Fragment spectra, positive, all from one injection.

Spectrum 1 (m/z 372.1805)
{"masses": [151.0755, 158.0725, 165.0907, 174.0679, 189.0908, 192.1019, 220.0967, 234.1123, 327.1585, 372.1800], "heights": [28, 8, 11, 8, 20, 36, 100, 9, 47, 77], "label": ["C9H11O2+", "", "C10H13O2+", "", "C12H13O2+", "C11H14NO2+", "C12H14NO3+", "", "", "C21H26NO5+ precursor"]}
Result: [M+H]+ of C21H25NO5; best candidate, uncertain: COc1ccc(CC2c3cc(OC)c(OC)cc3CCN2C=O)cc1OC. Confidence 0.57. It comes off at 405 s.
Candidates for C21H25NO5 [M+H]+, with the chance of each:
COc1ccc(CC2c3cc(OC)c(OC)cc3CCN2C=O)cc1OC, p=57%
other, p=43%

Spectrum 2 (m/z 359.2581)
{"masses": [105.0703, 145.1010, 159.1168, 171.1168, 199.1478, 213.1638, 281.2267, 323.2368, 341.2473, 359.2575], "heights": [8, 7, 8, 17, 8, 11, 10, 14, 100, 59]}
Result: Likely Norcholic acid, CC(CC(=O)O)C1CCC2C3C(O)CC4CC(O)CCC4(C)C3CC(O)C12C (C23H38O5, [M+H-2H2O]+). It comes off at 406 s.

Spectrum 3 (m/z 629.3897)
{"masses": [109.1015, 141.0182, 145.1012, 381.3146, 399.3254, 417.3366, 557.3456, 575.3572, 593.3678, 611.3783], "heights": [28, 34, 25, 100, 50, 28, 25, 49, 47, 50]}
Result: Likely formula C33H56O11 ([M+H]+, ion C33H57O11+). It comes off at 406 s.

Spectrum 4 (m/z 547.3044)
{"masses": [76.0398, 81.0706, 107.0859, 201.1635, 321.2569, 339.2664, 414.2992, 432.3097, 449.3386, 547.3049], "heights": [29, 14, 16, 19, 16, 32, 80, 100, 27, 19], "label": ["C2H6NO2+", "C6H9+", "C8H11+", "C15H21+", "", "C19H35N2O3+", "", "", "C26H45N2O4+ loss of H2O4S", "C26H47N2O8S+ precursor"]}
Result: [M+NH4]+ of C26H43NO8S; a weak lead is CC(CCC(=O)NCC(=O)O)C1CCC2C3C(O)CC4CC(OS(=O)(=O)O)CCC4(C)C3CCC12C or something close to it. Class: Steroids and steroid derivatives. Confidence 0.50. It comes off at 441 s.
Candidates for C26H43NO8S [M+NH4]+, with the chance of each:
CC(CCC(=O)NCC(=O)O)C1CCC2C3C(O)CC4CC(OS(=O)(=O)O)CCC4(C)C3CCC12C, p=20%
glycodeoxycholic acid 3-sulfate, CC(CCC(=O)NCC(=O)O)C1CCC2C3CCC4CC(OS(=O)(=O)O)CCC4(C)C3CC(O)C12C, p=5%
glycochenodeoxycholic acid 7-sulfate, CC(CCC(=O)NCC(=O)O)C1CCC2C3C(OS(=O)(=O)O)CC4CC(O)CCC4(C)C3CCC12C, p=3%
other, p=72%

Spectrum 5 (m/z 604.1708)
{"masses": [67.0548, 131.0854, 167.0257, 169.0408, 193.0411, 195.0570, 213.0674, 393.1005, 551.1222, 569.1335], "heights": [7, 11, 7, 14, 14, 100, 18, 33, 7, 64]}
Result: Fragments with one fitting formula: 131.0854 C10H11+, 67.0548 C5H7+. Formula: undetermined. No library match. It comes off at 456 s.

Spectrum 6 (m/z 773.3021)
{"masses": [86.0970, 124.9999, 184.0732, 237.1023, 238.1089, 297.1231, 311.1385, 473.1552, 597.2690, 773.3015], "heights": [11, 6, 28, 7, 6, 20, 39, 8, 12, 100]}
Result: Fragments with one fitting formula: 86.0970 C5H12N+. Formula: undetermined. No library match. It comes off at 481 s.

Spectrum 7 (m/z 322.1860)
{"masses": [111.0081, 129.0183, 139.0025, 147.0288, 157.0132, 185.0807, 203.0914, 231.0862, 259.1537, 305.1593], "heights": [9, 100, 32, 9, 52, 36, 11, 27, 22, 29], "label": ["C5H3O3+", "C5H5O4+", "", "C5H7O5+", "C6H5O5+", "", "C9H15O5+", "", "", ""]}
Result: [M+NH4]+ of C14H24O7; a weak lead is 1,3-Dibutyl citrate, CCCCOC(=O)CC(O)(CC(=O)OCCCC)C(=O)O or something close to it. Class: Carboxylic acids and derivatives. Confidence 0.50. It comes off at 483 s.
Candidates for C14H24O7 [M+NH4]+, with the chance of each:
1,3-Dibutyl citrate, CCCCOC(=O)CC(O)(CC(=O)OCCCC)C(=O)O, p=28%
5-butoxy-3-butoxycarbonyl-3-hydroxy-5-oxopentanoic acid, CCCCOC(=O)CC(O)(CC(=O)O)C(=O)OCCCC, p=9%
other, p=63%

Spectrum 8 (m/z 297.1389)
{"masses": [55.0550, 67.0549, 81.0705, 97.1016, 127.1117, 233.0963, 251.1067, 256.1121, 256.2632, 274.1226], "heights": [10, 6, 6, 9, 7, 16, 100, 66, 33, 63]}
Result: Fragments with one fitting formula: 97.1016 C7H13+, 81.0705 C6H9+, 67.0549 C5H7+. Formula: undetermined. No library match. It comes off at 502 s.

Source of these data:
Sample origin: Homo sapiens
Study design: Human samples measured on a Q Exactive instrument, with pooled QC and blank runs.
Method: Q Exactive
Title: data grenoble-08-06-2020-blabla
